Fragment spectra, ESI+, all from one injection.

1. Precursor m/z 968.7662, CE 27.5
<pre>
[67.055,70] C5H7+
[74.901,39]
[80.022,43]
[81.070,99] C6H9+
[91.054,84] C7H7+
[91.949,100]
[91.954,64]
[93.070,84] C7H9+
[95.086,46] C7H11+
[117.070,58] C9H9+
[119.086,62] C9H11+
[121.102,91] C9H13+
[123.095,44]
[127.107,43]
[131.086,70] C10H11+
[145.102,50] C11H13+
[154.850,45]
[201.165,59] C15H21+
[833.839,57]
[900.703,82]
</pre>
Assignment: Tentative composition C63H102NO6+. Retention time: 1165 s.

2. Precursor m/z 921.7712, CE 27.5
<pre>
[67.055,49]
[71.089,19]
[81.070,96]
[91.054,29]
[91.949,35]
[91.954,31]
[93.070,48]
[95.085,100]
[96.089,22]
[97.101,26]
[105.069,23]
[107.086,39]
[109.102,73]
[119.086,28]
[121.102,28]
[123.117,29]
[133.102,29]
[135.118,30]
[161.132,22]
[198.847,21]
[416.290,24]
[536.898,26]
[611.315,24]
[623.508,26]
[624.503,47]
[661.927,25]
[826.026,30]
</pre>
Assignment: Formula: undetermined. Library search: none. Retention time: 1170 s.

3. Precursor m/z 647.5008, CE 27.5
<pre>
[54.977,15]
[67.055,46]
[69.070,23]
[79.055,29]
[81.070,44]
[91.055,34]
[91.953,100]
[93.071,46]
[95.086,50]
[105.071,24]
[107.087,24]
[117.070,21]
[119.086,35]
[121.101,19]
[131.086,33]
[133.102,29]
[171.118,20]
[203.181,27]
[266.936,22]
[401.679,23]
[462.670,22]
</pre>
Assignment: Formula: undetermined. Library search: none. Retention time: 1165 s.

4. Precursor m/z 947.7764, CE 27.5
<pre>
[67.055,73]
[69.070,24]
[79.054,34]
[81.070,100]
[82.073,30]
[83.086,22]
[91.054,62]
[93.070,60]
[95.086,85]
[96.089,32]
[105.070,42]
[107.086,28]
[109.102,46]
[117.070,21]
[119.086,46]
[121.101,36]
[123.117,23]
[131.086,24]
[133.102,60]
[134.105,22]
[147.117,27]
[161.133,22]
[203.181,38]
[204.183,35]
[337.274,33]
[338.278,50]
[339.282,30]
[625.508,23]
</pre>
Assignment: Formula: undetermined. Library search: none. Retention time: 1164 s.

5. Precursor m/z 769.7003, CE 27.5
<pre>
[57.070,64] C4H9+
[71.086,47] C5H11+
[72.066,33]
[72.089,39]
[81.070,65] C6H9+
[85.102,42] C6H13+
[85.874,36]
[91.949,60]
[91.954,44]
[95.086,100] C7H11+
[96.089,36]
[109.101,73] C8H13+
[131.980,37]
[182.847,38]
[428.352,41]
[440.364,41]
[468.417,72]
[469.418,67]
[470.415,55]
[522.461,52]
[523.462,95]
[524.463,58]
[550.492,50]
[551.492,58]
[552.504,68] C34H66NO4+
[658.493,42]
</pre>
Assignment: Tentative composition C46H93N2O6+. Another ion of the same compound would help confirm this. Retention time: 1177 s.

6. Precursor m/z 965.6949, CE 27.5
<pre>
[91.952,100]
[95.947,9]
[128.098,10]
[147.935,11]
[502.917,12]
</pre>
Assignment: The ion is C61H98KO6+. Another ion of the same compound would help confirm this. Some main peaks are unassigned, so the spectrum may be mixed. Retention time: 1164 s.

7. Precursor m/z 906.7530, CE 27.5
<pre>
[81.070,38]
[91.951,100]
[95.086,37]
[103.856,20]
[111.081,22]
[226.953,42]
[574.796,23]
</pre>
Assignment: Tentative composition C58H100NO6+. Some main peaks are unassigned, so the spectrum may be mixed. Retention time: 1168 s.

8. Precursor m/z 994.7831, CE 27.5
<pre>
[73.041,15]
[79.054,24] C6H7+
[81.070,36] C6H9+
[91.055,35] C7H7+
[91.952,100]
[93.069,18] C7H9+
[94.959,19]
[95.086,22] C7H11+
[114.033,19]
[119.086,26] C9H11+
[129.005,19]
[133.102,22] C10H13+
[151.089,21]
[184.219,21]
[185.133,23] C14H17+
[937.466,21]
</pre>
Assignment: Tentative composition C65H104NO6+. Class: Glycerolipids. Retention time: 1159 s.

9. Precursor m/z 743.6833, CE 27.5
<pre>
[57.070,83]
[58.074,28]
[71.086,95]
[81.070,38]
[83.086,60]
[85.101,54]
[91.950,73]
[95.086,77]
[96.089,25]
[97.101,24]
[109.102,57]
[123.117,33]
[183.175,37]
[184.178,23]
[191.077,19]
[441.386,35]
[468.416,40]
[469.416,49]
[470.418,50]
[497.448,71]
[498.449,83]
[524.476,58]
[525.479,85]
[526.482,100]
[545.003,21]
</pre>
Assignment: Ranked ion formulas (unconfirmed): C44H91N2O6+ (86% of fragment height). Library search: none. Retention time: 1177 s.

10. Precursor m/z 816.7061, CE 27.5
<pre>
[57.070,40] C4H9+
[67.055,16] C5H7+
[71.086,24] C5H11+
[81.070,32] C6H9+
[83.085,22] C6H11+
[85.101,19] C6H13+
[91.949,100]
[91.955,51]
[95.086,63] C7H11+
[97.102,19] C7H13+
[107.086,20] C8H11+
[109.102,31] C8H13+
[121.101,26] C9H13+
[184.074,30] C9H12O4+•
[189.165,17] C14H21+
[211.859,17]
[257.211,28] C15H29O3+
[285.726,17]
[403.764,14]
[495.443,62] C31H59O4+
[519.444,23] C33H59O4+
</pre>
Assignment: The ion is C51H94NO6+. Class: Glycerolipids. This scan alone may not settle the call. Retention time: 1161 s.

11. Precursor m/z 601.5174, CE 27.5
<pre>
[55.055,26] C4H7+
[57.070,15] C4H9+
[67.055,73] C5H7+
[69.070,55] C5H9+
[81.070,92] C6H9+
[83.086,44] C6H11+
[91.949,40]
[91.954,27]
[93.070,32] C7H9+
[95.086,100] C7H11+
[97.102,30] C7H13+
[107.086,23] C8H11+
[109.102,29] C8H13+
[111.117,19] C8H15+
[114.025,13]
[121.102,48] C9H13+
[123.117,37] C9H15+
[135.117,19] C10H15+
[149.133,18] C11H17+
[170.211,19]
[601.518,53] precursor
</pre>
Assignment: Likely formula C39H70O5 ([M+H-H2O]+, ion C39H69O4+). Retention time: 1176 s.

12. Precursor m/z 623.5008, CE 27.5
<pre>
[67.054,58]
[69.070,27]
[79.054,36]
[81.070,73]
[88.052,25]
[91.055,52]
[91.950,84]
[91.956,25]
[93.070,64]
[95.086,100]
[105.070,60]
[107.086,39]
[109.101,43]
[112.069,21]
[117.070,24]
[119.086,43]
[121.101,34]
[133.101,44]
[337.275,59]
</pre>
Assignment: Formula: undetermined. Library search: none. Retention time: 1172 s.

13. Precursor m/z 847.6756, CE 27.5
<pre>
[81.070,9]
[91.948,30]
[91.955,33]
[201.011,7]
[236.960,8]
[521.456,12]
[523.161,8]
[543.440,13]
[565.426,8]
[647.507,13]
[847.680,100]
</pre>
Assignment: The ion is C53H92NaO6+. Another ion of the same compound would help confirm this. Retention time: 1167 s.

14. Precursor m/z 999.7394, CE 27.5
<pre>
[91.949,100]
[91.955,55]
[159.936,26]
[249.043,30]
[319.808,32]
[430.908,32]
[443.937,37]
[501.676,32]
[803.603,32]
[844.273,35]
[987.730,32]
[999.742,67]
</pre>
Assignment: Tentative composition C65H100NaO6+. Another ion of the same compound would help confirm this. Some main peaks are unassigned, so the spectrum may be mixed. Retention time: 1159 s.

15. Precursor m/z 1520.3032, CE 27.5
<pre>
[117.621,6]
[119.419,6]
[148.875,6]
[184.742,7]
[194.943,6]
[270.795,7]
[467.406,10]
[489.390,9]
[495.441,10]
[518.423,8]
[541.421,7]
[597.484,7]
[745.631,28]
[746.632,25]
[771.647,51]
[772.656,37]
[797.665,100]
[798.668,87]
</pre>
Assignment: The ion is C94H176NaO12+. Another ion of the same compound would help confirm this. Some main peaks are unassigned, so the spectrum may be mixed. Retention time: 1177 s.

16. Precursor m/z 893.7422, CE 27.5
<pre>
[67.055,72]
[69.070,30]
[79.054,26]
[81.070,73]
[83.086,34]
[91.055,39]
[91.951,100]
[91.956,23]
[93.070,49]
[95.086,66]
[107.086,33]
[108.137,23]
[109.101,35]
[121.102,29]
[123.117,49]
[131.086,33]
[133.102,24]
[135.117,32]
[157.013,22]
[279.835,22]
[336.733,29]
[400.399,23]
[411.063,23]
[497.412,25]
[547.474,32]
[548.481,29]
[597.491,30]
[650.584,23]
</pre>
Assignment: The ion is C57H98NO6+. Class: Glycerolipids. The selected precursor is its M+1 isotope peak. Retention time: 1161 s.

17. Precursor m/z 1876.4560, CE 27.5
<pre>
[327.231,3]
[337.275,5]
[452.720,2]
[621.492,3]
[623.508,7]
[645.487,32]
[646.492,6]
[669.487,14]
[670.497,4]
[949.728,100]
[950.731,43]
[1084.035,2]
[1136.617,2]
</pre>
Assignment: The ion is C122H196NaO12+. Another ion of the same compound would help confirm this. Some main peaks are unassigned, so the spectrum may be mixed. Retention time: 1165 s.

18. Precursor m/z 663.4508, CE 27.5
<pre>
[60.029,7]
[91.949,26]
[91.955,18]
[102.941,9]
[217.129,9]
[238.227,8]
[239.259,9]
[338.381,10]
[439.206,20] C26H32O4P+
[495.268,100] C30H40O4P+
[551.331,47] C34H48O4P+
</pre>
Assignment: Tentatively Tris(2,4-di-tert-butylphenyl)phosphate, CC(C)(C)c1ccc(OP(=O)(Oc2ccc(C(C)(C)C)cc2C(C)(C)C)Oc2ccc(C(C)(C)C)cc2C(C)(C)C)c(C(C)(C)C)c1 or a related isomer (C42H63O4P, [M+H]+). This spectrum alone may not be enough to confirm it. Retention time: 1168 s.
Ranked candidates for C42H63O4P [M+H]+: Tris(2,4-di-tert-butylphenyl)phosphate, CC(C)(C)c1ccc(OP(=O)(Oc2ccc(C(C)(C)C)cc2C(C)(C)C)Oc2ccc(C(C)(C)C)cc2C(C)(C)C)c(C(C)(C)C)c1, p=0.43; tris(3,5-ditert-butylphenyl) phosphate, CC(C)(C)c1cc(OP(=O)(Oc2cc(C(C)(C)C)cc(C(C)(C)C)c2)Oc2cc(C(C)(C)C)cc(C(C)(C)C)c2)cc(C(C)(C)C)c1, p=0.04; other, p=0.53

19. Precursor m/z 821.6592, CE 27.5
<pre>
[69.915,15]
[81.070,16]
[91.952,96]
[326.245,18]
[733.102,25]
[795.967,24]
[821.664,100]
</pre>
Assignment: Tentative composition C51H90NaO6+. This scan alone may not settle the call. Some main peaks are unassigned, so the spectrum may be mixed. Retention time: 1170 s.

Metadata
Acquired on: Thermo Q Exactive Orbitrap
This injection: run type: pooled QC; material: Blood (plasma); chromatography: Reversed phase; Thermo Acclaim C30 (150 x 2.1mm,3um)
Title: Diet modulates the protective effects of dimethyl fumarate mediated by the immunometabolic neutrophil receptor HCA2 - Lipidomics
